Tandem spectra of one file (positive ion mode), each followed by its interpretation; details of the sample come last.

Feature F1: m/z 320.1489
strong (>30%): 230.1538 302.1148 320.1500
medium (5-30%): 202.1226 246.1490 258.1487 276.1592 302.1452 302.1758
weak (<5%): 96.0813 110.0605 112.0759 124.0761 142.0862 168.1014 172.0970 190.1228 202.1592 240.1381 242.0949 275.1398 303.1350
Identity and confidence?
C17H22NO5+; most likely C17H21NO5 as [M+H]+. No structure assigned. Eluted at 2.8 min.
Peaks: 320.1500 C17H22NO5+ precursor; 302.1148 C17H18O5+•; 276.1592 C16H22NO3+ loss of CO2; 258.1487 C16H20NO2+ loss of CH2O3; 246.1490 C15H20NO2+ loss of C2H2O3; 240.1381 C16H18NO+ loss of CH4O4; 230.1538 C15H20NO+ loss of C2H2O4; 202.1592 C14H20N+; 202.1226 C13H16NO+; 190.1228 C12H16NO+; 172.0970 C8H14NO3+; 168.1014 C9H14NO2+; 142.0862 C7H12NO2+; 124.0761 C7H10NO+; 112.0759 C6H10NO+; 110.0605 C6H8NO+; 96.0813 C6H10N+

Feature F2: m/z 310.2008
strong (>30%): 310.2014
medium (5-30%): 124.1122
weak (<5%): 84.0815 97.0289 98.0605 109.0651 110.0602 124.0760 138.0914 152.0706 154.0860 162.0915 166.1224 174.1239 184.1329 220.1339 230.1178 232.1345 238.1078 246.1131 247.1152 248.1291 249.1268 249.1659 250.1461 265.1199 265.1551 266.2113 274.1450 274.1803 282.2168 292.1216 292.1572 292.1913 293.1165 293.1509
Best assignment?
Ion formula probably C17H28NO4+. Eluted at 2.9 min.
Peaks: 310.2014 C17H28NO4+ precursor; 292.1913 C17H26NO3+ loss of H2O; 274.1803 C17H24NO2+ loss of 2 H2O; 266.2113 C16H28NO2+ loss of CO2; 248.1291 C14H18NO3+ loss of C3H10O; 238.1078 C12H16NO4+ loss of C5H12; 232.1345 C14H18NO2+ loss of C3H10O2; 230.1178 C14H16NO2+ loss of C3H12O2; 220.1339 C13H18NO2+ loss of C4H10O2; 184.1329 C10H18NO2+; 166.1224 C10H16NO+; 162.0915 C10H12NO+; 154.0860 C8H12NO2+; 152.0706 C8H10NO2+; 138.0914 C8H12NO+; 124.1122 C8H14N+; 124.0760 C7H10NO+; 110.0602 C6H8NO+; 109.0651 C7H9O+; 98.0605 C5H8NO+; 97.0289 C5H5O2+; 84.0815 C5H10N+

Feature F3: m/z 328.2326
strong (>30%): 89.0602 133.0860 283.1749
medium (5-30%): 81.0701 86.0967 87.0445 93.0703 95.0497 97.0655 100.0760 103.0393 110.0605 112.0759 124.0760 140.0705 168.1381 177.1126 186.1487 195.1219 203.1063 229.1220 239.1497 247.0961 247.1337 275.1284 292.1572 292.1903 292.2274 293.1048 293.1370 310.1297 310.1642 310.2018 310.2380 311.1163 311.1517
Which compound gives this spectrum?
C14H34NO7+; most likely C14H30O7 as [M+NH4]+. No structure assigned. Class: Organooxygen compounds. This scan alone may not settle the call. Eluted at 2.9 min.
Peaks: 283.1749 C12H27O7+ loss of C2H7N; 239.1497 C10H23O6+ loss of C4H11NO; 177.1126 C8H17O4+; 168.1381 C10H18NO+; 103.0393 C4H7O3+; 97.0655 C6H9O+; 95.0497 C6H7O+; 93.0703 C7H9+; 89.0602 C4H9O2+; 87.0445 C4H7O2+; 81.0701 C6H9+

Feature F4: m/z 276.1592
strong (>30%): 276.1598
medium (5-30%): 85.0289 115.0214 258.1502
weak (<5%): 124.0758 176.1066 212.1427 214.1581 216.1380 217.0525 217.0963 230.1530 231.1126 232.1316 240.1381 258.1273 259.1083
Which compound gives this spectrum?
Ion formula probably C16H22NO3+. Eluted at 3.0 min.
Peaks: 276.1598 C16H22NO3+ precursor; 258.1502 C16H20NO2+ loss of H2O; 240.1381 C16H18NO+ loss of 2 H2O; 216.1380 C14H18NO+ loss of C2H4O2; 176.1066 C11H14NO+; 124.0758 C7H10NO+; 85.0289 C4H5O2+

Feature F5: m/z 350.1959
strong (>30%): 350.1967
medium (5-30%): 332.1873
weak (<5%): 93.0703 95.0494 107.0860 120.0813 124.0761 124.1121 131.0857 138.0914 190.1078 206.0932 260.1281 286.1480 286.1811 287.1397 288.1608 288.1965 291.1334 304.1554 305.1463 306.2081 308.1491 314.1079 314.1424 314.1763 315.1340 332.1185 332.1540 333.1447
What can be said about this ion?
Ion formula probably C19H28NO5+. This scan alone may not settle the call. Eluted at 3.0 min.
Peaks: 350.1967 C19H28NO5+ precursor; 332.1873 C19H26NO4+ loss of H2O; 314.1763 C19H24NO3+ loss of 2 H2O; 308.1491 C16H22NO5+ loss of C3H6; 306.2081 C18H28NO3+ loss of CO2; 304.1554 C17H22NO4+ loss of C2H6O; 288.1965 C18H26NO2+ loss of CH2O3; 288.1608 C17H22NO3+ loss of C2H6O2; 286.1811 C18H24NO2+ loss of CH2O2 + H2O; 260.1281 C15H18NO3+ loss of C4H10O2; 190.1078 C8H16NO4+; 138.0914 C8H12NO+; 131.0857 C10H11+; 124.1121 C8H14N+; 124.0761 C7H10NO+; 120.0813 C8H10N+; 107.0860 C8H11+; 95.0494 C6H7O+; 93.0703 C7H9+

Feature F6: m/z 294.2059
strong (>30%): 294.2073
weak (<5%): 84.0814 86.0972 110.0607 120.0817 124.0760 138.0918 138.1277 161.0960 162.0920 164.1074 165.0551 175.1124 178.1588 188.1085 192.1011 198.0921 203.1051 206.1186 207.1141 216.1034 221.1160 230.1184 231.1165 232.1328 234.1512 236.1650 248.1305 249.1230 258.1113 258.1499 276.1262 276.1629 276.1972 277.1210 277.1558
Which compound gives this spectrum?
Ion formula C17H28NO3+; adduct and structure open. This scan alone may not settle the call. Eluted at 3.0 min.

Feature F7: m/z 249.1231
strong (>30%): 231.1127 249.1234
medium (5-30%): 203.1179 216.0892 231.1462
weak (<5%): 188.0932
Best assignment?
C13H17N2O3+; most likely C13H16N2O3 as [M+H]+. No structure assigned. Eluted at 3.0 min.
Possible structures for C13H16N2O3 [M+H]+ (probability): CC1=C(N2CC2)C(=O)C(CCO)=C(N2CC2)C1=O, p=0.07; Cc1c(CO)c2c(n1C)C(=O)C=C(N(C)C)C2=O, p=0.07; other, p=0.86
Peaks: 249.1234 C13H17N2O3+ precursor; 231.1127 C13H15N2O2+ loss of H2O; 203.1179 C12H15N2O+ loss of CH2O2

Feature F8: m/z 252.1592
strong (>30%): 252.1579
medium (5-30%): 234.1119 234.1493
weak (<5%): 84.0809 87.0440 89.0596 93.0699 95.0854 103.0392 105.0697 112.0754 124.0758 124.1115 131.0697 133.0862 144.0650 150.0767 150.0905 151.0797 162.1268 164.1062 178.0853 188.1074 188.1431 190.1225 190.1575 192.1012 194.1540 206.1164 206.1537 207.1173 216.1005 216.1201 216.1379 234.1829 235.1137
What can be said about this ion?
Neutral losses: H2O to 234.1493, 2 H2O to 216.1379, CH2O2 to 206.1537, CH2O2 + H2O to 188.1431. Low-mass fragments fit 124.0758 C7H10NO+, 105.0697 C8H9+, 103.0392 C4H7O3+, 95.0854 C7H11+, 93.0699 C7H9+, 89.0596 C4H9O2+, 87.0440 C4H7O2+, 84.0809 C5H10N+. Eluted at 3.0 min.

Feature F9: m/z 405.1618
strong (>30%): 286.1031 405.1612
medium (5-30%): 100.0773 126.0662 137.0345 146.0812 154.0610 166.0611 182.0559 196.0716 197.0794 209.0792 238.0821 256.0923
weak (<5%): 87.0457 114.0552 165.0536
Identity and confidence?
Low-mass fragments fit 166.0611 C7H8N3O2+, 146.0812 C6H12NO3+, 137.0345 C6H5N2O2+, 126.0662 C5H8N3O+. Eluted at 3.0 min.

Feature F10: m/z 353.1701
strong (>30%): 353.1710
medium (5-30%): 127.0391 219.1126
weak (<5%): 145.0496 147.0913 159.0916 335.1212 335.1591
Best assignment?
Ion formula probably C17H25N2O6+. Eluted at 3.0 min.
Peaks: 353.1710 C17H25N2O6+ precursor; 219.1126 C12H15N2O2+; 159.0916 C10H11N2+; 147.0913 C9H11N2+; 145.0496 C6H9O4+; 127.0391 C6H7O3+

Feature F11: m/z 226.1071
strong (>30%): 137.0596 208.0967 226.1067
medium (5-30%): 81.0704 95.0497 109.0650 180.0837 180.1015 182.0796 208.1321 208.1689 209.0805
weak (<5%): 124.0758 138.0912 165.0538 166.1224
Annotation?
C11H16NO4+; most likely C11H15NO4 as [M+H]+. No structure assigned. Eluted at 3.1 min.
Peaks: 226.1067 C11H16NO4+ precursor; 209.0805 C11H13O4+ loss of NH3; 208.0967 C11H14NO3+ loss of H2O; 180.1015 C10H14NO2+ loss of CH2O2; 138.0912 C8H12NO+ loss of C3H4O3; 137.0596 C8H9O2+ loss of C3H7NO2; 124.0758 C7H10NO+; 109.0650 C7H9O+; 95.0497 C6H7O+; 81.0704 C6H9+

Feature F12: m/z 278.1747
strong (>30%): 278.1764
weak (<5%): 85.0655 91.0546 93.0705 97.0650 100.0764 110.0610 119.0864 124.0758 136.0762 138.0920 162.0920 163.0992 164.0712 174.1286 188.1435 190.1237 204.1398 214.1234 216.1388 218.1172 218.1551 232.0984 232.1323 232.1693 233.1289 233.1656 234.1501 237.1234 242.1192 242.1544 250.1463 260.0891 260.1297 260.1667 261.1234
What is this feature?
Ion formula C16H24NO3+; adduct and structure open. This scan alone may not settle the call. Eluted at 3.1 min.
Peaks: 278.1764 C16H24NO3+ precursor; 242.1544 C16H20NO+ loss of 2 H2O; 234.1501 C14H20NO2+ loss of C2H4O; 232.1693 C15H22NO+ loss of CH2O2; 218.1551 C14H20NO+ loss of C2H4O2; 218.1172 C13H16NO2+ loss of C3H8O; 216.1388 C14H18NO+ loss of C2H6O2; 214.1234 C14H16NO+ loss of C2H8O2; 204.1398 C13H18NO+ loss of C3H6O2; 190.1237 C12H16NO+ loss of C4H8O2; 188.1435 C13H18N+ loss of C3H6O3; 174.1286 C12H16N+; 164.0712 C9H10NO2+; 163.0992 C10H13NO+•; 162.0920 C10H12NO+; 138.0920 C8H12NO+; 136.0762 C8H10NO+; 124.0758 C7H10NO+; 119.0864 C9H11+; 110.0610 C6H8NO+; 100.0764 C5H10NO+; 97.0650 C6H9O+; 93.0705 C7H9+; 91.0546 C7H7+; 85.0655 C5H9O+

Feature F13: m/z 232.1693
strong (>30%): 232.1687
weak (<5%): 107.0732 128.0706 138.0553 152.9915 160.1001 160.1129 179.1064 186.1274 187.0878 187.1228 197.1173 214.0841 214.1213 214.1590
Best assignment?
Ion formula probably C15H22NO+. This spectrum alone may not be enough to confirm it. Eluted at 3.1 min.

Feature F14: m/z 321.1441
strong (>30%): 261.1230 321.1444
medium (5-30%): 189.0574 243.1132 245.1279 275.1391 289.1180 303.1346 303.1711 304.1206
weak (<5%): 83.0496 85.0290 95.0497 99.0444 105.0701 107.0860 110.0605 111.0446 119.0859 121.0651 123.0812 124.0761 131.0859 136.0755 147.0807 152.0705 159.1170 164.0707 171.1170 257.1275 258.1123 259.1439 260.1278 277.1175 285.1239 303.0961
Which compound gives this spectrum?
Ion formula C16H21N2O5+; adduct and structure open. Eluted at 3.1 min.
Peaks: 321.1444 C16H21N2O5+ precursor; 303.1346 C16H19N2O4+ loss of H2O; 289.1180 C15H17N2O4+ loss of CH4O; 285.1239 C16H17N2O3+ loss of 2 H2O; 275.1391 C15H19N2O3+ loss of CH2O2; 260.1278 C15H18NO3+ loss of CH3NO2; 259.1439 C15H19N2O2+ loss of CH2O3; 258.1123 C15H16NO3+ loss of CH5NO2; 243.1132 C14H15N2O2+ loss of C2H6O3; 171.1170 C13H15+; 164.0707 C9H10NO2+; 159.1170 C12H15+; 152.0705 C8H10NO2+; 147.0807 C10H11O+; 136.0755 C8H10NO+; 131.0859 C10H11+; 124.0761 C7H10NO+; 123.0812 C8H11O+; 121.0651 C8H9O+; 119.0859 C9H11+; 111.0446 C6H7O2+; 110.0605 C6H8NO+; 107.0860 C8H11+; 105.0701 C8H9+; 99.0444 C5H7O2+; 95.0497 C6H7O+; 85.0290 C4H5O2+; 83.0496 C5H7O+

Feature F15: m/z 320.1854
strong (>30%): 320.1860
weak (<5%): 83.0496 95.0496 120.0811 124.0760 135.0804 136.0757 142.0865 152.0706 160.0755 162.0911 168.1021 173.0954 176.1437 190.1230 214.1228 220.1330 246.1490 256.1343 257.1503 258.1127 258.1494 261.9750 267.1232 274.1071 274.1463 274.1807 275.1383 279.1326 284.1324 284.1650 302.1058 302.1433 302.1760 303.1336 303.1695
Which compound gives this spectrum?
Ion formula probably C18H26NO4+. Eluted at 3.1 min.
Peaks: 320.1860 C18H26NO4+ precursor; 302.1760 C18H24NO3+ loss of H2O; 284.1650 C18H22NO2+ loss of 2 H2O; 274.1807 C17H24NO2+ loss of CH2O2; 258.1494 C16H20NO2+ loss of C2H6O2; 258.1127 C15H16NO3+ loss of C3H10O; 256.1343 C16H18NO2+ loss of C2H8O2; 246.1490 C15H20NO2+ loss of C3H6O2; 220.1330 C13H18NO2+; 214.1228 C14H16NO+; 190.1230 C12H16NO+; 176.1437 C12H18N+; 168.1021 C9H14NO2+; 162.0911 C10H12NO+; 160.0755 C10H10NO+; 152.0706 C8H10NO2+; 142.0865 C7H12NO2+; 136.0757 C8H10NO+; 135.0804 C9H11O+; 124.0760 C7H10NO+; 120.0811 C8H10N+; 95.0496 C6H7O+; 83.0496 C5H7O+

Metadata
Source given for the study: environmental samples
Instrument: Q Exactive
Time: 20 h
Storage ph: 7
Material: seawater extracted on PPL resin
Treatment: xenobiotic mix spike
Dose: 0 ng
Setting: coastal seawater pier
Dataset: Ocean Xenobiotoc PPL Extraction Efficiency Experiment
